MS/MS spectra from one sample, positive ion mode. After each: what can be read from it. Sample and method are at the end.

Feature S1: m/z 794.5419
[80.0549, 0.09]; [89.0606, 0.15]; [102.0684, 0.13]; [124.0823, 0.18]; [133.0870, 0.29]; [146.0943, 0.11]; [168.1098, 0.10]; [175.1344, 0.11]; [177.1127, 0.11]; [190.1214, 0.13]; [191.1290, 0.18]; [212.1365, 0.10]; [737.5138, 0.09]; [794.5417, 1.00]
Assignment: Small ions: 89.0606 C4H9O2+. Commonly read as 89.0606 (polyethylene glycol unit), though other structures fit. Formula: undetermined. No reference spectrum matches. RT 542 s.

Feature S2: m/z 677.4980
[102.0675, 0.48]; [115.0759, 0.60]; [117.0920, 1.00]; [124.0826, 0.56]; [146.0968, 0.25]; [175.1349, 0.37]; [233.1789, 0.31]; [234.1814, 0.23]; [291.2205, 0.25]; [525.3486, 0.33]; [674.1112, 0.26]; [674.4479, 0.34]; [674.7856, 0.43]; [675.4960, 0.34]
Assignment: Best ion formula, uncertain: C40H69O8+. Much of the strong signal is not assigned to this ion. RT 537 s.

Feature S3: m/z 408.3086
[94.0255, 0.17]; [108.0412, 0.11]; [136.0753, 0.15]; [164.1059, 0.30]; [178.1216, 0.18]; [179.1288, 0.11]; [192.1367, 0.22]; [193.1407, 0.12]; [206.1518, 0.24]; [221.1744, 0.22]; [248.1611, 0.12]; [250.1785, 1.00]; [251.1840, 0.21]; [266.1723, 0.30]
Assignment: Best ion formula, uncertain: C24H42NO4+. A better scan would help confirm this. Confidence 0.56. RT 516 s.
Assigned peaks: 250.1785 C15H24NO2+ | 221.1744 C11H25O4+ | 179.1288 C8H19O4+ | 178.1216 C11H16NO+ | 164.1059 C10H14NO+ | 136.0753 C8H10NO+

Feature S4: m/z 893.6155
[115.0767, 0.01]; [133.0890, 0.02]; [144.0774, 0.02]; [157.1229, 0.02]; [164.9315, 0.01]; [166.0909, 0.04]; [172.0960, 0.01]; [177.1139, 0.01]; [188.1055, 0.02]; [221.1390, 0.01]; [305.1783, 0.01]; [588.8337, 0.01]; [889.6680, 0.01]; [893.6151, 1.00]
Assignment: Small ions: 115.0767 C6H11O2+. Formula: undetermined. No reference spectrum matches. RT 481 s.

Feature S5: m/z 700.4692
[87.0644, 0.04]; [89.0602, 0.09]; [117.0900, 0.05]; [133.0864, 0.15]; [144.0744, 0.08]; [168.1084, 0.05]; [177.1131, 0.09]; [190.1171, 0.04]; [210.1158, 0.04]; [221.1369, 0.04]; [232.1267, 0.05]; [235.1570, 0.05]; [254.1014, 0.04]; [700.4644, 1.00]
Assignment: Small ions: 89.0602 C4H9O2+. Commonly read as 89.0602 (polyethylene glycol unit), though other structures fit. Formula: undetermined. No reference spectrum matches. RT 483 s.

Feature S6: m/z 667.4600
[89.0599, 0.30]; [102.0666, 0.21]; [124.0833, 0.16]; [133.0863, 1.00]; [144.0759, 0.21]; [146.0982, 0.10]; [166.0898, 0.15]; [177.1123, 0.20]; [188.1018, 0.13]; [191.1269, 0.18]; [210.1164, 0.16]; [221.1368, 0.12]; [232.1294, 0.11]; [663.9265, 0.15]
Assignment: Small ions: 144.0759 C5H10N3O2+, 89.0599 C4H9O2+. Commonly read as 89.0599 (polyethylene glycol unit), though other structures fit. Formula: undetermined. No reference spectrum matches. RT 486 s.

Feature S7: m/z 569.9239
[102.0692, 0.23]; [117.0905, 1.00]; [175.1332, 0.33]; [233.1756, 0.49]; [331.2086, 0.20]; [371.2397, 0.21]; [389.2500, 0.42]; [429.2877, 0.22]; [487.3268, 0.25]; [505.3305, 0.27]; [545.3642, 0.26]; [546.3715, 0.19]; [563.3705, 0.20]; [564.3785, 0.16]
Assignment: Formula: undetermined. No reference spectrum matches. RT 480 s.

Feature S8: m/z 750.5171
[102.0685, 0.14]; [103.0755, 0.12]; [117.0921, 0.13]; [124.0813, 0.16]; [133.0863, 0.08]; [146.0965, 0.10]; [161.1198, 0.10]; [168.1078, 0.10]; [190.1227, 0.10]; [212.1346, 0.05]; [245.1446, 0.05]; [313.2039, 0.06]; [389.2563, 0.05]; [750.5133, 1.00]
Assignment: Small ions: 146.0965 C10H12N+, 117.0921 C6H13O2+. Formula: undetermined. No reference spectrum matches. RT 545 s.

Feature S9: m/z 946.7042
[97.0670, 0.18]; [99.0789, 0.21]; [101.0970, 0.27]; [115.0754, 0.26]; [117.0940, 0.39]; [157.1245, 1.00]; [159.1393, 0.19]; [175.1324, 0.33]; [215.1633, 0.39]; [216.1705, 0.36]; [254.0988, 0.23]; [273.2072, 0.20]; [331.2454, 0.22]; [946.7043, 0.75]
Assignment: Small ions: 159.1393 C9H19O2+, 101.0970 C6H13O+. Formula: undetermined. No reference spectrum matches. RT 499 s.

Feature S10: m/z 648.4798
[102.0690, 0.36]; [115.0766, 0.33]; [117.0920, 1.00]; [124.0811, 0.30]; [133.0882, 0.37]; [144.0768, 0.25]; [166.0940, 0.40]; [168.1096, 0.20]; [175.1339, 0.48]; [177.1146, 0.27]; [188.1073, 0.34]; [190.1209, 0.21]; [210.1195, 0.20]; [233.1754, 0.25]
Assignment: Small ions: 117.0920 C6H13O2+, 115.0766 C6H11O2+. Formula: undetermined. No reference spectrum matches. RT 523 s.

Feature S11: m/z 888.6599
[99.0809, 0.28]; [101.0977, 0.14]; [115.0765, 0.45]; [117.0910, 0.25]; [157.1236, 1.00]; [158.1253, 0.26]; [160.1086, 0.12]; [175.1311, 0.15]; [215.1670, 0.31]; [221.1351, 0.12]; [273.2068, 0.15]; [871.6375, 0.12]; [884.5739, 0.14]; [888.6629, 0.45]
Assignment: Losses from the precursor: NH3 to 871.6375. Small ions: 157.1236 C9H17O2+, 115.0765 C6H11O2+. Formula: undetermined. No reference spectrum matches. RT 481 s.

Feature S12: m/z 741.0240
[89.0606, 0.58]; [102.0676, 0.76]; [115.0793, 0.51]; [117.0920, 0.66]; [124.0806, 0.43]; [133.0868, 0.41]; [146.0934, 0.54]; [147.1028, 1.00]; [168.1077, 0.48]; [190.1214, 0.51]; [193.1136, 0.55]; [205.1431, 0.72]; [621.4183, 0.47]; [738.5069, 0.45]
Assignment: Small ions: 117.0920 C6H13O2+, 89.0606 C4H9O2+. Commonly read as 89.0606 (polyethylene glycol unit), though other structures fit. Formula: undetermined. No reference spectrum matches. RT 530 s.

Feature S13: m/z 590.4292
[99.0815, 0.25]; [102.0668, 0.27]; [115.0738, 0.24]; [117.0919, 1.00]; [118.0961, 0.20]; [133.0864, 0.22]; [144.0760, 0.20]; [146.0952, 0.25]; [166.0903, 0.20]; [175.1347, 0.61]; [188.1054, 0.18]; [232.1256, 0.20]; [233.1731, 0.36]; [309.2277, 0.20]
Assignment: Small ions: 144.0760 C5H10N3O2+, 117.0919 C6H13O2+, 99.0815 C6H11O+. Formula: undetermined. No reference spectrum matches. RT 494 s.

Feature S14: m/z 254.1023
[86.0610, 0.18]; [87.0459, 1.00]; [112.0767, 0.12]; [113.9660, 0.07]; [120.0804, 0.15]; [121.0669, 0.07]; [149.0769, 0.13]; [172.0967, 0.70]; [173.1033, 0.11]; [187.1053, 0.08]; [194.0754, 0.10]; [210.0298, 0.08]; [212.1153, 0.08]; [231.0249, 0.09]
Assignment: Best ion formula, uncertain: C12H16NO5+. RT 545 s.

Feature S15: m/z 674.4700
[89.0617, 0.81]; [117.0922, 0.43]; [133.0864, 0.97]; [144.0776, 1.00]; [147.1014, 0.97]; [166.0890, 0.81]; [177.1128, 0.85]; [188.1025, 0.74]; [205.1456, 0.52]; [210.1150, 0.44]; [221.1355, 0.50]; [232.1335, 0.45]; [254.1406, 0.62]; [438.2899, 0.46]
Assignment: Best ion formula, uncertain: C32H68NO13+. This spectrum alone may not be enough to confirm it. Confidence 0.67. RT 501 s.
Assigned peaks: 254.1406 C13H20NO4+ | 232.1335 C14H18NO2+ | 177.1128 C8H17O4+ | 147.1014 C7H15O3+ | 133.0864 C6H13O3+ | 117.0922 C6H13O2+

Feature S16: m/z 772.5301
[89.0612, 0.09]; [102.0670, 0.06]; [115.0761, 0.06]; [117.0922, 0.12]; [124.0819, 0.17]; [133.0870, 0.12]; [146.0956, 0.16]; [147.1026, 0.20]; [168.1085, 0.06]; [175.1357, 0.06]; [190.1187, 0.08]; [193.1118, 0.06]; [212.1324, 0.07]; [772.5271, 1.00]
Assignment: Small ions: 117.0922 C6H13O2+, 89.0612 C4H9O2+. Commonly read as 89.0612 (polyethylene glycol unit), though other structures fit. Formula: undetermined. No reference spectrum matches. RT 543 s.

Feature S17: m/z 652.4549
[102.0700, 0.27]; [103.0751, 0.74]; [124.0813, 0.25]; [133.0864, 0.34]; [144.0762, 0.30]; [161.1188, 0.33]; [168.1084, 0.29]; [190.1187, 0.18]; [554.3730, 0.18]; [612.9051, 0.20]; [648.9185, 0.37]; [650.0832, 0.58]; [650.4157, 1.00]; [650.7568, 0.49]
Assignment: Small ions: 144.0762 C5H10N3O2+. Formula: undetermined. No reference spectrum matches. RT 505 s.

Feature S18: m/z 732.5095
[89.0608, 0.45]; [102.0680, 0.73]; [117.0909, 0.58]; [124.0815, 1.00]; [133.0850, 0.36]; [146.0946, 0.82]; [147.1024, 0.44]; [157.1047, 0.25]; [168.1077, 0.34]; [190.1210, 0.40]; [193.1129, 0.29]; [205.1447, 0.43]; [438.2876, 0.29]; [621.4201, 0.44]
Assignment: Small ions: 89.0608 C4H9O2+. Commonly read as 89.0608 (polyethylene glycol unit), though other structures fit. Formula: undetermined. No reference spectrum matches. RT 531 s.

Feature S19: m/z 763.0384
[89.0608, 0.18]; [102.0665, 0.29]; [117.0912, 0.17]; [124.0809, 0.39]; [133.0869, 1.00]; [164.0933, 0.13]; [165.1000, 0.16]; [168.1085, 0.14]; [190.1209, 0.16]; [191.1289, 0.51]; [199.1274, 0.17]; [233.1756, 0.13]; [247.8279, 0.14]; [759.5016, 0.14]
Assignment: Small ions: 89.0608 C4H9O2+. Commonly read as 89.0608 (polyethylene glycol unit), though other structures fit. Formula: undetermined. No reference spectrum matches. RT 529 s.

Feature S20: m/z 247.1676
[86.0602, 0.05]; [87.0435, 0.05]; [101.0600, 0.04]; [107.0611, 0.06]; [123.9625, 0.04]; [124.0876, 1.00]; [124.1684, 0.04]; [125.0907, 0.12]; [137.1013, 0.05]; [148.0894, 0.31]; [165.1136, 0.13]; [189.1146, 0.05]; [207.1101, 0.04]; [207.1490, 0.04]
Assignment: Best ion formula, uncertain: C16H23O2+. A better scan would help confirm this. Confidence 0.77. RT 518 s.
Assigned peaks: 87.0435 C4H7O2+

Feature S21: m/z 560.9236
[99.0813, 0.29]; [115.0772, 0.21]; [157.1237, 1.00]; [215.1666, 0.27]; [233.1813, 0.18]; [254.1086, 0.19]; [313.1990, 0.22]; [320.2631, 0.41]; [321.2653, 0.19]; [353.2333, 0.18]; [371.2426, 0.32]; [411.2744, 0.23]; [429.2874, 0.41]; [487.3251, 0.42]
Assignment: Small ions: 157.1237 C9H17O2+, 99.0813 C6H11O+. Formula: undetermined. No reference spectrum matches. RT 540 s.

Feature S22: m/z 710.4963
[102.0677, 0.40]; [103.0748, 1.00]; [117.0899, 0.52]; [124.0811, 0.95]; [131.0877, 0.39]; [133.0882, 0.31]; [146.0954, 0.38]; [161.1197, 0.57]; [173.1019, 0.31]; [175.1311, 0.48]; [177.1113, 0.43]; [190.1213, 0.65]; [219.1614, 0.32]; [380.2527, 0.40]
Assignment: Formula: undetermined. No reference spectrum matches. RT 533 s.

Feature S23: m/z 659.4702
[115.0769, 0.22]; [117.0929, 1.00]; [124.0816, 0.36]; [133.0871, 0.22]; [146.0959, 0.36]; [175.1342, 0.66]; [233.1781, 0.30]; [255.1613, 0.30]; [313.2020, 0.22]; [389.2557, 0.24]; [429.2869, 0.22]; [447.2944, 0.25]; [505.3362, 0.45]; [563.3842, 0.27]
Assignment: Small ions: 115.0769 C6H11O2+. Formula: undetermined. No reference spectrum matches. RT 522 s.

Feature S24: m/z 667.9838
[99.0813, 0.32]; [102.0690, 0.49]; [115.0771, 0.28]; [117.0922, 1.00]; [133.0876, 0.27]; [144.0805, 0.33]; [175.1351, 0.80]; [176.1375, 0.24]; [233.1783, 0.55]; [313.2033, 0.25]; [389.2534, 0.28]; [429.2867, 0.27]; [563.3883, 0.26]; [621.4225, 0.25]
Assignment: Small ions: 117.0922 C6H13O2+, 99.0813 C6H11O+. Formula: undetermined. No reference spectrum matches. RT 522 s.

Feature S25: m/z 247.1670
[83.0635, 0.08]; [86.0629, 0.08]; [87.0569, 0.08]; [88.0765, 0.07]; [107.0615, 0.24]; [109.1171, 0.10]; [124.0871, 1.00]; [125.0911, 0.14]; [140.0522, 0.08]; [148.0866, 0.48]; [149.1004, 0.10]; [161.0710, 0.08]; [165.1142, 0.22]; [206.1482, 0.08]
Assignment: Best ion formula, uncertain: C12H19N6+. A better scan would help confirm this. Confidence 0.73. RT 484 s.
Assigned peaks: 165.1142 C8H13N4+ loss of C4H6N2 | 148.0866 C8H10N3+ loss of C4H9N3 | 107.0615 C6H7N2+

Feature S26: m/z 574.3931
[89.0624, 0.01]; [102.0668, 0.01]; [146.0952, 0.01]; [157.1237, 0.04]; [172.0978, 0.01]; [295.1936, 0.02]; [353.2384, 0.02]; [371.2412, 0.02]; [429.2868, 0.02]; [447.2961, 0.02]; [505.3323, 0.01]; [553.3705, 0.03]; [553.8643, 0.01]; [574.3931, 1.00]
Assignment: Small ions: 157.1237 C9H17O2+. Formula: undetermined. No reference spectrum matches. RT 540 s.

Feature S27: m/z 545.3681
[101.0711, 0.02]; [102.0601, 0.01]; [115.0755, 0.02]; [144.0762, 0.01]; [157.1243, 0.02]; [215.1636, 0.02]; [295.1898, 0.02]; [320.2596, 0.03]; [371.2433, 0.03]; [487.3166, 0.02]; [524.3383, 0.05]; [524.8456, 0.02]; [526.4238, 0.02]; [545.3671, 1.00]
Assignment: Small ions: 144.0762 C5H10N3O2+, 101.0711 C4H9N2O+. Formula: undetermined. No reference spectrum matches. RT 525 s.

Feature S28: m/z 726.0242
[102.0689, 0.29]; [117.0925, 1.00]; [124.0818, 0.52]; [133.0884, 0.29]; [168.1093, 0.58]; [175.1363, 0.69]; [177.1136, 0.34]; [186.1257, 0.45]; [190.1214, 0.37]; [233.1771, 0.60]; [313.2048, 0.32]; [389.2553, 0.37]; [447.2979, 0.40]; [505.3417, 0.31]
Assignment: Small ions: 117.0925 C6H13O2+. Formula: undetermined. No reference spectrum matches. RT 550 s.

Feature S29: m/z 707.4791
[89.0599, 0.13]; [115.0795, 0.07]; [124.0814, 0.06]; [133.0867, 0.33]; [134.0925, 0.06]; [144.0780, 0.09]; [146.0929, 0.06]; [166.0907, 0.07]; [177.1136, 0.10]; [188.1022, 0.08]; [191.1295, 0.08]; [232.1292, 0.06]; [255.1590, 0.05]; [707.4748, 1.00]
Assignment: Small ions: 89.0599 C4H9O2+. Commonly read as 89.0599 (polyethylene glycol unit), though other structures fit. Formula: undetermined. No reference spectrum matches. RT 499 s.

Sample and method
Organism: Bacillus subtilis with Zea mays
Acquired on: maXis
Preparation in this study: Rhizosphere extracted with 80% methanol; maXis QTOF, C18 column, positive mode, 5 µL injection.
Study design: Bacillus subtilis and Bacillus pumilus were inoculated with maize seed coat in soil and agar, and the rhizosphere was extracted with 80% methanol. The design compares inoculated samples with an LB-only control and soil-and-agar background.
Extract: 80% methanol
Method: C18 column, positive mode, maXis
Treatment: Bacillus subtilis inoculation
Material: maize rhizosphere
Title: 2015 10 05 BacilliInteractions
Keywords: Bacillus Interaction Rhizosphere, Maize
